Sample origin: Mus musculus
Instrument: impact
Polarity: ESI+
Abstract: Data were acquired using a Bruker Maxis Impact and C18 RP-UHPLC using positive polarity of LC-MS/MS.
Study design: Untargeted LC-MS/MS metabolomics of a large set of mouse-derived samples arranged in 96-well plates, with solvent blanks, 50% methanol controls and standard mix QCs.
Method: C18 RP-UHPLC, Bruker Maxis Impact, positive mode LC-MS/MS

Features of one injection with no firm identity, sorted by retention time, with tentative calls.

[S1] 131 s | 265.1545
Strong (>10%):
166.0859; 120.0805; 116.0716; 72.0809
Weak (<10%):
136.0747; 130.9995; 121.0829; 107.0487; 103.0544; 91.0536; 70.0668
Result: C14H21N2O3+; most likely C14H20N2O3 as [M+H]+. No structure assigned. Class: Carboxylic acids and derivatives.
Possible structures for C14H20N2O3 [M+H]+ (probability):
- Valylphenylalanine, CC(C)C(N)C(=O)NC(Cc1ccccc1)C(=O)O 0.10
- something else 0.90
Peaks:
- 72.0809 = C4H10N+
- 103.0544 = C8H7+
- 166.0859 = C9H12NO2+ (loss of C5H9NO)

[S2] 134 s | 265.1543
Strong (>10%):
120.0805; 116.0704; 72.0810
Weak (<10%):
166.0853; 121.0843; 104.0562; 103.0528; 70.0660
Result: C14H21N2O3+; most likely C14H20N2O3 as [M+H]+. No structure assigned. Class: Carboxylic acids and derivatives.
Possible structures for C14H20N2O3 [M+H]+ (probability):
- Valylphenylalanine, CC(C)C(N)C(=O)NC(Cc1ccccc1)C(=O)O 0.10
- something else 0.90
Peaks:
- 72.0810 = C4H10N+
- 116.0704 = C5H10NO2+
- 166.0853 = C9H12NO2+ (loss of C5H9NO)

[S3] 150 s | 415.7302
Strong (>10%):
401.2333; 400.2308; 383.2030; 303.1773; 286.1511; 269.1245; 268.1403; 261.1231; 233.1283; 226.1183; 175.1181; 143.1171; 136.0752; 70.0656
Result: By mass alone: 70.0656 C4H8N+.

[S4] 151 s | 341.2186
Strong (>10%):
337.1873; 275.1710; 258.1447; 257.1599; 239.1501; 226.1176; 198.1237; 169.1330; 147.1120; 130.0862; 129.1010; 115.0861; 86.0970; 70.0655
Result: C16H29N4O4+; most likely C16H28N4O4 as [M+H]+. No structure assigned.
Peaks:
- 70.0655 = C4H8N+
- 86.0970 = C5H12N+
- 115.0861 = C5H11N2O+
- 129.1010 = C6H13N2O+
- 130.0862 = C6H12NO2+
- 147.1120 = C6H15N2O2+
- 169.1330 = C9H17N2O+
- 198.1237 = C9H16N3O2+
- 226.1176 = C10H16N3O3+
- 239.1501 = C11H19N4O2+
- 257.1599 = C11H21N4O3+ (loss of C5H8O)
- 258.1447 = C11H20N3O4+ (loss of C5H9N)
- 275.1710 = C11H23N4O4+ (loss of C5H6)

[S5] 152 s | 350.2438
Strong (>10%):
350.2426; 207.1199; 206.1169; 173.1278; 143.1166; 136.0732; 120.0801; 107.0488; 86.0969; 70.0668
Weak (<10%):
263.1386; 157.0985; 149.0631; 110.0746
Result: C19H32N3O3+; most likely C19H31N3O3 as [M+H]+. No structure assigned. This scan alone may not settle the call.
Possible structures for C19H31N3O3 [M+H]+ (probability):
- CCC(=O)NCCCCNCCCNC(=O)CCc1ccc(O)cc1 (in silico) 0.11
- something else 0.89
Peaks:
- 86.0969 = C5H12N+
- 107.0488 = C7H7O+
- 143.1166 = C7H15N2O+
- 173.1278 = C8H17N2O2+
- 206.1169 = C12H16NO2+
- 263.1386 = C14H19N2O3+ (loss of C5H13N)
- 350.2426 = C19H32N3O3+ precursor

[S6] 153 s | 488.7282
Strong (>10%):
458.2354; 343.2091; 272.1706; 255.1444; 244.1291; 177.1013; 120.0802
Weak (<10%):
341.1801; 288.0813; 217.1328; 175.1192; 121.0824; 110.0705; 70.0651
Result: By mass alone: 110.0705 C5H8N3+, 70.0651 C4H8N+.

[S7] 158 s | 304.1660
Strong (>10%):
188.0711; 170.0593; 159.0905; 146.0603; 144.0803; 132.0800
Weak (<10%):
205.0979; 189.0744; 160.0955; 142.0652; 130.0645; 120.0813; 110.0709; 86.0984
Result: [M+H]+ of C16H21N3O3; a weak lead is Val-trp, CC(C)C(N)C(=O)NC(Cc1c[nH]c2ccccc12)C(=O)O or something close to it.
Possible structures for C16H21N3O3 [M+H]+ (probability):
- Val-trp, CC(C)C(N)C(=O)NC(Cc1c[nH]c2ccccc12)C(=O)O 0.61
- 2-(2-aminopentanoylamino)-3-(1H-indol-3-yl)propanoic acid, CCCC(N)C(=O)NC(Cc1c[nH]c2ccccc12)C(=O)O 0.07
- tryptophylvaline, CC(C)C(NC(=O)C(N)Cc1c[nH]c2ccccc12)C(=O)O 0.04
- something else 0.28
Peaks:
- 110.0709 = C5H8N3+
- 130.0645 = C9H8N+
- 132.0800 = C9H10N+
- 142.0652 = C10H8N+
- 144.0803 = C10H10N+
- 146.0603 = C9H8NO+
- 159.0905 = C10H11N2+
- 170.0593 = C11H8NO+
- 188.0711 = C11H10NO2+

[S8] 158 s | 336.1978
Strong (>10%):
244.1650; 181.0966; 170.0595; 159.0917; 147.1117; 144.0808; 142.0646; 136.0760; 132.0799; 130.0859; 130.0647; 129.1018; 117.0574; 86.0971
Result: By mass alone: 147.1117 C6H15N2O2+, 144.0808 C10H10N+, 136.0760 C8H10NO+, 132.0799 C9H10N+, 130.0647 C9H8N+, 86.0971 C5H12N+.
